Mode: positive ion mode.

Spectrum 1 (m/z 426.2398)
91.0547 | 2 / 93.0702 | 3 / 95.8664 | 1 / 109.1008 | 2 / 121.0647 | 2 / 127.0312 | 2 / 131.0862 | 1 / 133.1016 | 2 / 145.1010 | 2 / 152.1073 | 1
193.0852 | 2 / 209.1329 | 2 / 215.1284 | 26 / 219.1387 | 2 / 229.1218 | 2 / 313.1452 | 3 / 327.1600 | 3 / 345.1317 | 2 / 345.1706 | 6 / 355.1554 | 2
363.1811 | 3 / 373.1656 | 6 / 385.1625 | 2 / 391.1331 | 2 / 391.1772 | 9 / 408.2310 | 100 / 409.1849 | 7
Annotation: Ranked ion formulas (unconfirmed): C22H37NO5P+ (70% of fragment height). The first would be C22H36NO5P as [M+H]+. Precursor loses H2O to 408.2310. Retention time: 384 s.

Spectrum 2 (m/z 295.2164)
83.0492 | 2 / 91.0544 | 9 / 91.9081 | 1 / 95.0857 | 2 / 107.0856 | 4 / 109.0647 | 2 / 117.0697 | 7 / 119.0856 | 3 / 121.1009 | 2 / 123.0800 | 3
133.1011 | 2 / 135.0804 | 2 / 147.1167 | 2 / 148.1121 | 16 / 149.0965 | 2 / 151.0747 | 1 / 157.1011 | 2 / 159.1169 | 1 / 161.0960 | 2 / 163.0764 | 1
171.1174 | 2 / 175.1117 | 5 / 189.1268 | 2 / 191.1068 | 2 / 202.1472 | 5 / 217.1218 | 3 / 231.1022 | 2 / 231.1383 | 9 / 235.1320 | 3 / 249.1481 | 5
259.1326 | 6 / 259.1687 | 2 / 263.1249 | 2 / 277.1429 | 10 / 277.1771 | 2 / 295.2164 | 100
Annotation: Best ion formula, uncertain: C20H27N2+. Retention time: 403 s.

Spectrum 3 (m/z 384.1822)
117.0912 | 12 (C6H13O2+) / 136.0735 | 2 (C6H11NNaO+) / 175.1113 | 1 / 175.1337 | 5 (C9H19O3+) / 192.1362 | 1 / 210.1470 | 1 / 227.1071 | 1 / 233.1761 | 4 (C12H25O4+) / 257.1528 | 1 / 258.1834 | 2 (C15H25NNaO+)
285.1482 | 1 / 302.1738 | 1 / 303.1244 | 1 / 303.1595 | 3 (C13H28NaO4S+) / 306.1675 | 2 (C15H25NNaO4+) / 320.1838 | 38 (C16H27NNaO4+) / 321.1332 | 1 / 321.1702 | 1 / 331.1541 | 3 / 331.1894 | 1
343.1140 | 1 / 343.1530 | 1 / 349.1277 | 1 / 349.1655 | 3 / 367.1361 | 1 / 367.1758 | 2 / 367.2702 | 4 / 369.1579 | 2 / 384.1824 | 100 (C17H31NNaO5S+ (precursor))
Annotation: Likely formula C17H31NO5S ([M+Na]+, ion C17H31NNaO5S+). This scan alone may not settle the call. Retention time: 373 s.

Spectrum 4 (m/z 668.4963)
96.0809 | 7 (C6H10N+) / 113.1076 | 2 / 114.0916 | 100 (C6H12NO+) / 151.1433 | 2 / 200.9411 | 1 / 209.1655 | 14 (C12H21N2O+) / 226.1910 | 3 / 227.1755 | 8 (C12H23N2O2+) / 228.1598 | 56 (C12H22NO3+) / 245.1864 | 9 (C12H25N2O3+)
322.2494 | 8 (C18H32N3O2+) / 332.0353 | 2 / 340.2617 | 7 / 341.2073 | 2 / 341.2448 | 37 (C18H33N2O4+) / 358.2715 | 9 (C18H36N3O4+) / 401.1168 | 2 / 423.3343 | 2 / 424.3202 | 2 / 435.3321 | 3
453.3457 | 8 / 454.3286 | 22 (C24H44N3O5+) / 471.3572 | 3 / 537.4030 | 2 / 566.4221 | 3 / 567.4147 | 11 / 584.4423 | 2 / 650.4870 | 10 (C35H64N5O6+) / 668.4973 | 74 (C35H66N5O7+ (precursor))
Annotation: Likely formula C35H65N5O7 ([M+H]+, ion C35H66N5O7+). Retention time: 378 s.
Ranked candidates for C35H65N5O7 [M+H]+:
CCCCC(=O)NCCCCCC(=O)NCCCCCC(=O)NCCCCCC(=O)NCCCCCC(=O)NCCCCCC(=O)O (in silico) (0.07)
CC(C)CC(=O)NCCCCCC(=O)NCCCCCC(=O)NCCCCCC(=O)NCCCCCC(=O)NCCCCCC(=O)O (in silico) (0.03)
something else (0.90)

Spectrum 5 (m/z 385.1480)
81.0701 | 2 (C6H9+) / 90.9389 | 1 / 95.0494 | 1 (C6H7O+) / 107.0852 | 1 / 109.0650 | 2 (C7H9O+) / 117.0911 | 9 (C6H13O2+) / 118.0947 | 5 / 119.0857 | 2 (C9H11+) / 121.1014 | 1 / 125.0598 | 1
127.0368 | 1 (C4H8NaO3+) / 137.0964 | 1 / 145.1014 | 1 (C11H13+) / 173.0959 | 2 (C12H13O+) / 176.1364 | 1 / 195.0634 | 26 (C8H12NaO4+) / 209.1336 | 1 (C16H17+) / 213.0736 | 34 (C8H14NaO5+) / 281.0996 | 28 (C12H18NaO6+) / 299.1098 | 27 (C12H20NaO7+)
303.1580 | 2 / 321.1873 | 22 / 331.1533 | 2 / 349.1642 | 2 / 350.1675 | 2 / 368.1785 | 1 / 368.2739 | 5 / 385.1489 | 100 (C16H26NaO9+ (precursor))
Annotation: Tentatively CC(O)CC(=O)OC(C)CC(=O)OC(C)CC(=O)OC(C)CC(=O)O or a related isomer (C16H26O9, [M+Na]+). Retention time: 375 s.
Ranked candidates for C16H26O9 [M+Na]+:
CC(O)CC(=O)OC(C)CC(=O)OC(C)CC(=O)OC(C)CC(=O)O (0.40)
something else (0.60)

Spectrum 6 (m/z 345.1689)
93.0700 | 3 (C7H9+) / 95.0488 | 3 (C6H7O+) / 107.0850 | 3 (C8H11+) / 119.0859 | 3 (C9H11+) / 131.0855 | 3 (C10H11+) / 145.1014 | 3 (C11H13+) / 161.0960 | 3 (C11H13O+) / 171.1173 | 2 (C13H15+) / 173.0971 | 3 (C12H13O+) / 183.1171 | 4 (C14H15+)
189.0915 | 3 (C12H13O2+) / 203.1069 | 2 (C13H15O2+) / 239.1431 | 3 (C17H19O+) / 281.1901 | 13 / 299.1631 | 4 / 299.1972 | 3 / 327.1586 | 14 (C20H23O4+) / 327.1940 | 3 / 345.1683 | 100 (C20H25O5+ (precursor))
Annotation: Best ion formula, uncertain: C20H25O5+. Retention time: 406 s.

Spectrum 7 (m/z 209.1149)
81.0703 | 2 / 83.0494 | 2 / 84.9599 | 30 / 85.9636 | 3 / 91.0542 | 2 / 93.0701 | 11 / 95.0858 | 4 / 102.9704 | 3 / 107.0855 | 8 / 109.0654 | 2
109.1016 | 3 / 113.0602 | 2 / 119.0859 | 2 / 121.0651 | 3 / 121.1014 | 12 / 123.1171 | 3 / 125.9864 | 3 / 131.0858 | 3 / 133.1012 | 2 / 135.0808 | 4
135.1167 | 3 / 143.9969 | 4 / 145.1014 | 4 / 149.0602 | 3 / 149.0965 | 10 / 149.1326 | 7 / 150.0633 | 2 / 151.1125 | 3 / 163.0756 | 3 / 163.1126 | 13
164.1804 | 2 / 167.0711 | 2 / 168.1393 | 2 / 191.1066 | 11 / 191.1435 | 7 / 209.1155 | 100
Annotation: Best ion formula, uncertain: C10H18NaO3+. Retention time: 383 s.

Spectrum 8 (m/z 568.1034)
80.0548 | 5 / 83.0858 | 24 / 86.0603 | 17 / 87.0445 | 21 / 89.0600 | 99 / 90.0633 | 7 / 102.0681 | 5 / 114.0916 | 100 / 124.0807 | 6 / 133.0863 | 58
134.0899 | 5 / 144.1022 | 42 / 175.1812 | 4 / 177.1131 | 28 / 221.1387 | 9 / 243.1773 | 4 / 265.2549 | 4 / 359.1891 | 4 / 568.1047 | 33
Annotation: Small ions: 144.1022 C7H14NO2+, 133.0863 C6H13O3+, 114.0916 C6H12NO+, 89.0600 C4H9O2+, 87.0445 C4H7O2+, 86.0603 C4H8NO+, 83.0858 C6H11+. Retention time: 385 s.

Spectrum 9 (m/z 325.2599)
83.0494 | 30 (C5H7O+) / 95.0492 | 2 (C6H7O+) / 96.0809 | 5 (C6H10N+) / 105.0701 | 2 (C8H9+) / 109.0646 | 2 (C7H9O+) / 121.1015 | 2 (C9H13+) / 133.1014 | 2 (C10H13+) / 145.1014 | 2 (C11H13+) / 147.1170 | 2 (C11H15+) / 151.0762 | 2 (C9H11O2+)
152.1436 | 25 (C10H18N+) / 153.1270 | 2 (C10H17O+) / 159.1171 | 2 (C12H15+) / 169.1711 | 2 (C10H21N2+) / 170.1545 | 12 (C10H20NO+) / 175.1130 | 2 (C12H15O+) / 189.0914 | 2 / 201.1270 | 2 / 212.1760 | 19 (C11H22N3O+) / 226.1920 | 27 (C12H24N3O+)
229.1226 | 2 / 233.1531 | 2 / 234.1874 | 3 / 243.1380 | 2 / 251.2122 | 24 (C15H27N2O+) / 252.1962 | 9 (C15H26NO2+) / 261.1495 | 3 / 277.1910 | 6 / 279.1232 | 2 / 279.1586 | 2
289.1434 | 7 / 294.2173 | 6 (C16H28N3O2+) / 307.1538 | 8 / 307.1876 | 2 / 308.2337 | 3 (C17H30N3O2+) / 325.2597 | 100 (C17H33N4O2+ (precursor))
Annotation: Best ion formula, uncertain: C17H33N4O2+. Retention time: 388 s.

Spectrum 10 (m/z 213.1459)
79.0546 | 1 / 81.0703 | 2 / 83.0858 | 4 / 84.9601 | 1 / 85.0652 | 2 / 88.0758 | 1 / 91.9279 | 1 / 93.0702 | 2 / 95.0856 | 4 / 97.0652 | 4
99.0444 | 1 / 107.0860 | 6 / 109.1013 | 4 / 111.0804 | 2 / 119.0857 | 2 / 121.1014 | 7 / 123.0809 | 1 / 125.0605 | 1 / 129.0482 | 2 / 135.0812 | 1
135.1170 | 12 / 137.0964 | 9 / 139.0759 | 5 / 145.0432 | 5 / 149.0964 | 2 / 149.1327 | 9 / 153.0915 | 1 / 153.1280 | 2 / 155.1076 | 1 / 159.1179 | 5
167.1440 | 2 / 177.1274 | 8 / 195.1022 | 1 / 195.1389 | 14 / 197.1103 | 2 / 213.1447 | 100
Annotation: Small ions: 139.0759 C8H11O2+, 137.0964 C9H13O+. Retention time: 404 s.

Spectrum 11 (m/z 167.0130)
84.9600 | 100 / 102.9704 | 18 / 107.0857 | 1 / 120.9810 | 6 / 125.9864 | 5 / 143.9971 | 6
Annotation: Likely inorganic or metal-containing ion. Retention time: 383 s.

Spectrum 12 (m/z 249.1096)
87.0446 | 2 (C4H7O2+) / 91.0546 | 2 (C7H7+) / 95.0494 | 3 (C6H7O+) / 95.0856 | 2 (C7H11+) / 105.0700 | 3 (C8H9+) / 107.0857 | 2 (C8H11+) / 109.0645 | 1 (C7H9O+) / 109.1012 | 2 (C8H13+) / 119.0860 | 4 (C9H11+) / 121.0644 | 2 (C8H9O+)
123.0440 | 7 (C7H7O2+) / 133.1010 | 1 (C10H13+) / 135.0806 | 2 (C9H11O+) / 137.0965 | 1 (C9H13O+) / 147.0806 | 3 (C10H11O+) / 147.1171 | 2 (C11H15+) / 149.0968 | 1 (C10H13O+) / 150.0681 | 5 (C9H10O2+•) / 151.0753 | 1 (C9H11O2+) / 157.1015 | 2 (C12H13+)
161.0584 | 1 (C8H10NaO2+) / 161.0965 | 20 (C11H13O+) / 161.1325 | 2 / 175.0756 | 2 (C11H11O2+) / 175.1118 | 2 (C12H15O+) / 176.1191 | 1 / 189.0916 | 3 (C12H13O2+) / 189.1276 | 7 / 203.1068 | 7 / 203.1433 | 5
207.1380 | 7 / 213.1280 | 2 / 224.8037 | 1 / 231.1020 | 5 / 231.1384 | 9 / 249.1101 | 100 (C12H18NaO4+ (precursor))
Annotation: Best ion formula, uncertain: C12H18NaO4+. Retention time: 403 s.

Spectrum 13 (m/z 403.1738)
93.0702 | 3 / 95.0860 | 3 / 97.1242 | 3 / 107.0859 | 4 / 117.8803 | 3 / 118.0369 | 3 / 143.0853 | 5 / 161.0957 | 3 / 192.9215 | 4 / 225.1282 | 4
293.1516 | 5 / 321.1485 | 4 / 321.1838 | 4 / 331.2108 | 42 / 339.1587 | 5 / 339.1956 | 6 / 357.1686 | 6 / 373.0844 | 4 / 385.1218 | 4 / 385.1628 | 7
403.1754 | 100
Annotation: Precursor loses H2O to 385.1628, CH2O2 to 357.1686, CH2O2 + H2O to 339.1587. Small ions: 143.0853 C11H11+, 107.0859 C8H11+, 95.0860 C7H11+, 93.0702 C7H9+. Retention time: 391 s.

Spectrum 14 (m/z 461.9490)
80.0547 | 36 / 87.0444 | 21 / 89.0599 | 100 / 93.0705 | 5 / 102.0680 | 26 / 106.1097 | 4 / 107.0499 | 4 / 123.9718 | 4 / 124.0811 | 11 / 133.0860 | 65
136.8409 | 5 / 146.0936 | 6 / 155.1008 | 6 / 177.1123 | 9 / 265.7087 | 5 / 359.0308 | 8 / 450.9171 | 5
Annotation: Small ions: 133.0860 C6H13O3+, 89.0599 C4H9O2+, 87.0444 C4H7O2+. Retention time: 369 s.

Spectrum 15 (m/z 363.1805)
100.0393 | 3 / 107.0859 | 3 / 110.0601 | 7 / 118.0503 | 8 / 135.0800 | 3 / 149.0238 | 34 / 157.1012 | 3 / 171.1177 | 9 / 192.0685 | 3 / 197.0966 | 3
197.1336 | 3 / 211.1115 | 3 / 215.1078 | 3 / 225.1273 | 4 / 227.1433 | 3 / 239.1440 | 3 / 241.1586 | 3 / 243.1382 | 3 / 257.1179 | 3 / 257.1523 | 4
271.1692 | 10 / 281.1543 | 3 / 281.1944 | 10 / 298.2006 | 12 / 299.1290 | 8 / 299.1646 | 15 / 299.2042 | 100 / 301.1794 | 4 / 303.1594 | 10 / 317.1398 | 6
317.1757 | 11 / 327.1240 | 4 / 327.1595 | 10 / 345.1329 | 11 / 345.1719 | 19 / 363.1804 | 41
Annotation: Likely formula C20H26O6 ([M+H]+, ion C20H27O6+). Retention time: 373 s.

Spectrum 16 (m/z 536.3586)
80.0545 | 1 / 87.0443 | 4 (C4H7O2+) / 89.0598 | 14 / 94.0654 | 1 (C6H8N+) / 119.0854 | 1 / 133.0860 | 7 / 134.0250 | 1 / 167.0558 | 2 (C5H11O6+) / 177.1127 | 2 / 299.0613 | 9
344.9804 | 1 / 404.3185 | 1 (C25H42NO3+) / 415.0398 | 1 / 444.8659 | 1 / 474.3218 | 6 (C28H44NO5+) / 500.3377 | 8 (C30H46NO5+) / 518.3480 | 25 (C30H48NO6+) / 536.3587 | 100 (C30H50NO7+ (precursor))
Annotation: Best ion formula, uncertain: C30H50NO7+. Retention time: 402 s.
Ranked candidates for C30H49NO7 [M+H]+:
Melearoride B, CCCC(O)CC1CCC(C)CCCCC(=O)N(C)C(Cc2ccc(OCC(O)C(C)(C)O)cc2)C(=O)O1 (0.09)
Borrelidin I, CC(=O)NCC1=CC=CCC(C2CCCC2C(=O)O)OC(=O)CC(O)C(C)CC(C)CC(C)CC(C)C1O (0.04)
something else (0.87)

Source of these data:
Source given for the study: environmental samples
MS platform: Q-Exactive
Preparation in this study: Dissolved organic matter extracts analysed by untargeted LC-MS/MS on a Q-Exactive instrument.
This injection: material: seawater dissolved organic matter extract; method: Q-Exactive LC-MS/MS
Title: DOM Scripps Pier - 02162016
